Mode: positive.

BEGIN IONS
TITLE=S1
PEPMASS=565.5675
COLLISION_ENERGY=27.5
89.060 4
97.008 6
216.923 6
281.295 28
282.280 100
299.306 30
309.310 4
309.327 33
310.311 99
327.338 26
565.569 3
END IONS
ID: Fragments: 310.311 C20H40NO+, 309.327 C20H41N2+, 299.306 C18H39N2O+, 282.280 C18H36NO+. [M+H]+ of C36H72N2O2; probably N-[2-(hexadecanoylamino)ethyl]octadecanamide, CCCCCCCCCCCCCCCCCC(=O)NCCNC(=O)CCCCCCCCCCCCCCC or a near isomer. Class: Fatty Acyls. It comes off at 18.2 min.
Chance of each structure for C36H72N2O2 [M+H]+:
  N-[2-(hexadecanoylamino)ethyl]octadecanamide, CCCCCCCCCCCCCCCCCC(=O)NCCNC(=O)CCCCCCCCCCCCCCC 73%
  none of these 27%

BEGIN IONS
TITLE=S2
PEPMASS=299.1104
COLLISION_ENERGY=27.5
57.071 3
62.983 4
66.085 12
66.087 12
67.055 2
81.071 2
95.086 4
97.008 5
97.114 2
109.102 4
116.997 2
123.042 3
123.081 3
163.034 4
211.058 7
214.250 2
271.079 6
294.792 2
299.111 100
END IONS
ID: Peaks explained: 271.079 C10H16NaO7+, 211.058 C8H12NaO5+, 123.042 C5H8NaO2+, 109.102 C8H13+, 95.086 C7H11+, 57.071 C4H9+. Composition C12H20NaO7+; not identified further. It comes off at 18.2 min.

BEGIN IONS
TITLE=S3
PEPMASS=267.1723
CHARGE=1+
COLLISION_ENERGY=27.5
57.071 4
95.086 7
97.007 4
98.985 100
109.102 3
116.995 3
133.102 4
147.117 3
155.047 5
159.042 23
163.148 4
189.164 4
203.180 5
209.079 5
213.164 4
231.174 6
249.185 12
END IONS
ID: Assigned ions: 155.047 C4H12O4P+, 98.985 H4O4P+, 95.086 C7H11+, 57.071 C4H9+. [M+H]+ of C12H27O4P; probably Tributyl phosphate, CCCCOP(=O)(OCCCC)OCCCC or a near isomer. The spectrum may be mixed. It comes off at 18.2 min.
Chance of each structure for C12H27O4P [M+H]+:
  Tributyl phosphate, CCCCOP(=O)(OCCCC)OCCCC 38%
  Triisobutyl phosphate, CC(C)COP(=O)(OCC(C)C)OCC(C)C 4%
  none of these 58%

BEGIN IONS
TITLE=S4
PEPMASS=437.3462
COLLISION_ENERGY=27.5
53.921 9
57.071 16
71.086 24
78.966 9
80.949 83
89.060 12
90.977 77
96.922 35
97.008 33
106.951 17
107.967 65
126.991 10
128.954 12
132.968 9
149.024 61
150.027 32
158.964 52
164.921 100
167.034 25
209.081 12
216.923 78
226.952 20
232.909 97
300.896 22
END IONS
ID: Composition C26H46NO4+; not identified further. The selected precursor is its M+1 isotope peak. It comes off at 18.2 min.

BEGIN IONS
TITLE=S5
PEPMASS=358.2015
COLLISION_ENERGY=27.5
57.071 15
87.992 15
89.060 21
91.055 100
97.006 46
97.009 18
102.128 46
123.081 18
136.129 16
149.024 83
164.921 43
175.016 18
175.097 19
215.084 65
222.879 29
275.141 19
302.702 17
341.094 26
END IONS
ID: Tentative composition C21H28NO4+. This scan alone may not settle the call. It comes off at 18.2 min.

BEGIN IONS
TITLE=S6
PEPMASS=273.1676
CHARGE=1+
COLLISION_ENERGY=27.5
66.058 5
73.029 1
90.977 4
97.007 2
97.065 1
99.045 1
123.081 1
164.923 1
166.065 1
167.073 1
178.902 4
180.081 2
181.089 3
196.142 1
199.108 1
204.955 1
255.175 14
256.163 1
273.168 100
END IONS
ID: Composition C12H26NaO5+; not identified further. This ion alone may not settle the call. It comes off at 18.2 min.

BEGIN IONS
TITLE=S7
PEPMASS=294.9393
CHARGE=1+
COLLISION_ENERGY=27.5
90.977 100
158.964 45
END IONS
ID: Reads as inorganic or metal-containing ion. It comes off at 18.2 min.

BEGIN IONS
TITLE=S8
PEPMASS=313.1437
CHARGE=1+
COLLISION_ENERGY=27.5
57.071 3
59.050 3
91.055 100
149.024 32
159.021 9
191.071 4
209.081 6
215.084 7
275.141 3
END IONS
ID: Peaks explained: 209.081 C11H13O4+, 149.024 C8H5O3+, 91.055 C7H7+. [M+H]+ of C19H20O4; probably Benzyl butyl phthalate, CCCCOC(=O)c1ccccc1C(=O)OCc1ccccc1 or a near isomer. It comes off at 18.2 min.
Chance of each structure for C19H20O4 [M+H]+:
  Benzyl butyl phthalate, CCCCOC(=O)c1ccccc1C(=O)OCc1ccccc1 83%
  none of these 17%

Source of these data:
Species: Homo sapiens
Instrument: Thermo Q Exactive Orbitrap
Preparation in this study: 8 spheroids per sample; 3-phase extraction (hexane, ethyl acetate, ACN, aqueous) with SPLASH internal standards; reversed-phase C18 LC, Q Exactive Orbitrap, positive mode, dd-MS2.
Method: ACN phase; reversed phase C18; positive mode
Material: Adipocyte spheroids
Strain: TERT-hWA
Extract: ACN phase
Time: day 6
Treatment: adipogenic differentiation cocktail
Project: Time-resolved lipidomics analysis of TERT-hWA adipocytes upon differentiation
